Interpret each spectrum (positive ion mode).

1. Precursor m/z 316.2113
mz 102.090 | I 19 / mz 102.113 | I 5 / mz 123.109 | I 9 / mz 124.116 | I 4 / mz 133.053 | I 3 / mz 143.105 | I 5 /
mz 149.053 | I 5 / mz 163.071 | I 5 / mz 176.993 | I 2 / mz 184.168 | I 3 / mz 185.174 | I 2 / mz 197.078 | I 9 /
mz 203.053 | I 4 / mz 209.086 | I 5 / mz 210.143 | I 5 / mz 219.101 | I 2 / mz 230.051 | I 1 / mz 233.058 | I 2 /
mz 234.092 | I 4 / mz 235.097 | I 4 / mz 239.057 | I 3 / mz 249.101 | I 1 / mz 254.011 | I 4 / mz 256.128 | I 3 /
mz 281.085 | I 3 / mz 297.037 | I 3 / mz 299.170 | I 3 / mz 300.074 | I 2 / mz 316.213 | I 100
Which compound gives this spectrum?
Ion formula C16H30NO5+; adduct and structure open. A better scan would help confirm this. It comes off at 2.2 min.

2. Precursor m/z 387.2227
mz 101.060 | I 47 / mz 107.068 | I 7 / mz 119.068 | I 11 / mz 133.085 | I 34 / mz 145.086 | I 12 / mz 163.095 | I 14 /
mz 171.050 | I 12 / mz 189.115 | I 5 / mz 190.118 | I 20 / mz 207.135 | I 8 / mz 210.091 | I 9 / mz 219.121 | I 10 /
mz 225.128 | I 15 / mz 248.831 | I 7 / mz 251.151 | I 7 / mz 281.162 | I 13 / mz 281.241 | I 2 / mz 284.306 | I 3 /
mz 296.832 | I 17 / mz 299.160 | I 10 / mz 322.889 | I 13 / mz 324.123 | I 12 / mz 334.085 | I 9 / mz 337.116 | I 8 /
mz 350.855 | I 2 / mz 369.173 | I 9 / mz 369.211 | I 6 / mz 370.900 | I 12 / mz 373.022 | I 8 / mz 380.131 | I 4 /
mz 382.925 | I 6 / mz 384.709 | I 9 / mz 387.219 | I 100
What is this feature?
Ion formula probably C16H35O10+. It comes off at 2.2 min.

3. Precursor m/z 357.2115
mz 89.060 | I 13 | annotation C4H9O2+ / mz 91.053 | I 2 | annotation C7H7+ / mz 101.058 | I 10 | annotation C5H9O2+ / mz 107.067 | I 2 / mz 119.069 | I 1 | annotation C5H11O3+ / mz 133.087 | I 21 | annotation C6H13O3+ /
mz 145.086 | I 18 | annotation C7H13O3+ / mz 146.089 | I 1 / mz 151.101 | I 2 / mz 163.095 | I 5 | annotation C7H15O4+ (loss of C8H18O5) / mz 175.096 | I 1 | annotation C8H15O4+ (loss of C7H18O5) / mz 175.116 | I 1 /
mz 177.111 | I 7 | annotation C8H17O4+ (loss of C7H16O5) / mz 178.116 | I 1 / mz 189.111 | I 4 | annotation C9H17O4+ (loss of C6H16O5) / mz 189.142 | I 2 / mz 195.121 | I 12 | annotation C8H19O5+ (loss of C7H14O4) / mz 207.096 | I 1 /
mz 207.119 | I 9 / mz 221.138 | I 2 | annotation C10H21O5+ (loss of C5H12O4) / mz 233.143 | I 2 / mz 239.150 | I 3 | annotation C10H23O6+ (loss of C5H10O3) / mz 240.049 | I 1 / mz 251.151 | I 4 | annotation C11H23O6+ (loss of C4H10O3) /
mz 268.174 | I 1 / mz 269.153 | I 2 / mz 269.185 | I 1 / mz 269.211 | I 1 / mz 270.986 | I 1 / mz 288.885 | I 1 /
mz 289.054 | I 1 / mz 295.174 | I 2 | annotation C13H27O7+ (loss of C2H6O2) / mz 303.362 | I 1 / mz 313.180 | I 3 / mz 355.277 | I 2 / mz 357.213 | I 100 | annotation C15H33O9+ precursor
Best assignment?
Likely formula C15H32O9 ([M+H]+, ion C15H33O9+). A better scan would help confirm this. It comes off at 2.2 min.
Structure candidates for C15H32O9 [M+H]+, most likely first: OCCOCCOCC(COCCOCCO)OCCOCCO 0.16; 1,3-bis[2-[2-(2-hydroxyethoxy)ethoxy]ethoxy]propan-2-ol, OCCOCCOCCOCC(O)COCCOCCOCCO 0.12; OCCOCCOCC(COCCO)(COCCO)COCCO 0.07; OCCOCCOCCOCCOCCOCCOCC(O)CO 0.03; COC(O)COCCOCCOCCOCCOCCOCCO 0.03; none of these 0.59

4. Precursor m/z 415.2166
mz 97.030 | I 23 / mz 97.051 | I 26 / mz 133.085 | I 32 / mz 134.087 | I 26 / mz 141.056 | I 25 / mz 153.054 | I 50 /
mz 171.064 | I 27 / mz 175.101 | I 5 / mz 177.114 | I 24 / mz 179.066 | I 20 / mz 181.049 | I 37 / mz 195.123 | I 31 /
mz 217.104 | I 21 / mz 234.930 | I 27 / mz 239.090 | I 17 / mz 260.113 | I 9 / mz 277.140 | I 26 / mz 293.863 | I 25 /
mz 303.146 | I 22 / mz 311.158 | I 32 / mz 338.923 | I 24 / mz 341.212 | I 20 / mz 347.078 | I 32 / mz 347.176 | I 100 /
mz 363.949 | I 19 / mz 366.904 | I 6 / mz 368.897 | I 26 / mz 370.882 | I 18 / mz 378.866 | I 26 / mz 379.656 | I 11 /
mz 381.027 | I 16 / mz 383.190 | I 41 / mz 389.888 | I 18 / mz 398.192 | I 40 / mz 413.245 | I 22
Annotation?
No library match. No confident formula. Precursor loses NH3 to 398.192, CH4O to 383.190. Small ions: 97.030 C5H5O2+. It comes off at 2.2 min.

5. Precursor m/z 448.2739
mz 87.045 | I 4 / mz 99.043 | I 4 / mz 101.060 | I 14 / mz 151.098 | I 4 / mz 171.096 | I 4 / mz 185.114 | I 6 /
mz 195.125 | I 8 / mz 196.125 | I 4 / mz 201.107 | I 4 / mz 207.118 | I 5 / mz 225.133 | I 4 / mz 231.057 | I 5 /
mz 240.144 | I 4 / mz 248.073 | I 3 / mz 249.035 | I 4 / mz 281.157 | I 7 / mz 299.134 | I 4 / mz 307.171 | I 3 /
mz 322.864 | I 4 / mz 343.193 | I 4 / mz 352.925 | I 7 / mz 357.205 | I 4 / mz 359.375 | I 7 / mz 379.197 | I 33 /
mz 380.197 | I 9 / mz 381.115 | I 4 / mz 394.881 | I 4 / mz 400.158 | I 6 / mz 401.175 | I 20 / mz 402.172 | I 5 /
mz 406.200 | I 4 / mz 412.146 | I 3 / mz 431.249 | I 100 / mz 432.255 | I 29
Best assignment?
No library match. No confident formula. Precursor loses NH3 to 431.249. It comes off at 2.3 min.

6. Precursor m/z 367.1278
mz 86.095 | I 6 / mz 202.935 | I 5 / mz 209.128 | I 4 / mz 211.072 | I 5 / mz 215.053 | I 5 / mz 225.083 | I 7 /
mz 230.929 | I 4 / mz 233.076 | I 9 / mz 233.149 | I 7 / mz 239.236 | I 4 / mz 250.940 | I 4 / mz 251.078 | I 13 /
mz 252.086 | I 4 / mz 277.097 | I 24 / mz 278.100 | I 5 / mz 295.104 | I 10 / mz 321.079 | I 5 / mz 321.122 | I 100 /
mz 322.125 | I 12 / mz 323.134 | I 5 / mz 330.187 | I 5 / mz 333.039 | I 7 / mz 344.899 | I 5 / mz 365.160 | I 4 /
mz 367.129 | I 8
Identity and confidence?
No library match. Formula candidates: C18H18F3N2O3+, score 0.41. Precursor loses CH2O2 to 321.122. Small ions: 86.095 C5H12N+. It comes off at 2.1 min.

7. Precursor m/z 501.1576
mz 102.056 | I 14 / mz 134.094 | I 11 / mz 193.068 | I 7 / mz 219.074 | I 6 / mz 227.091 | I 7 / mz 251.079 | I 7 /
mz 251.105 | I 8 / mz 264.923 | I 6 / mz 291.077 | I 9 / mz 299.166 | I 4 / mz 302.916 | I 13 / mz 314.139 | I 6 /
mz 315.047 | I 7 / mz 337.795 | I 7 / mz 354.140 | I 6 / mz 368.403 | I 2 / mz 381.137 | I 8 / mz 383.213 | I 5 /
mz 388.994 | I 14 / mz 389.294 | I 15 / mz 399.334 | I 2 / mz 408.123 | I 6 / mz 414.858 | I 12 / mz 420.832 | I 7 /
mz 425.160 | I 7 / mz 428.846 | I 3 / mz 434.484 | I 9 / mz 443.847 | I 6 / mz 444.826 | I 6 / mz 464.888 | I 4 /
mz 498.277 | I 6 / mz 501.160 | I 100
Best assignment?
Ion formula C20H30NaO13+; adduct and structure open. This ion alone may not settle the call. It comes off at 2.3 min.

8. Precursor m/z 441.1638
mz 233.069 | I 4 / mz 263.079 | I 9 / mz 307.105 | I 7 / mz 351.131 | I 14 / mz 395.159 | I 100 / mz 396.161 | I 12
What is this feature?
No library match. Formula candidates: C23H25N2O7+, score 0.56. Top candidate: [M+H]+ of C23H24N2O7. Precursor loses CH2O2 to 395.159. It comes off at 2.2 min.

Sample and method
Organism or sample type: Homo sapiens
Acquired on: maXis
Study design: Skin swabs from healthy women were analysed by LC-MS/MS to study chemical changes on facial skin relevant to a beauty product. Samples come from several skin sites (A and B series, sites 01-03) across panelists and plates, with blanks and a reference personal care product.
Run details: material: facial skin swab; clinical group: healthy; method: C18 reverse phase, ESI positive, maXis; extract: ethanol-water 1:1
Data set: Shiseido skin samples
Repository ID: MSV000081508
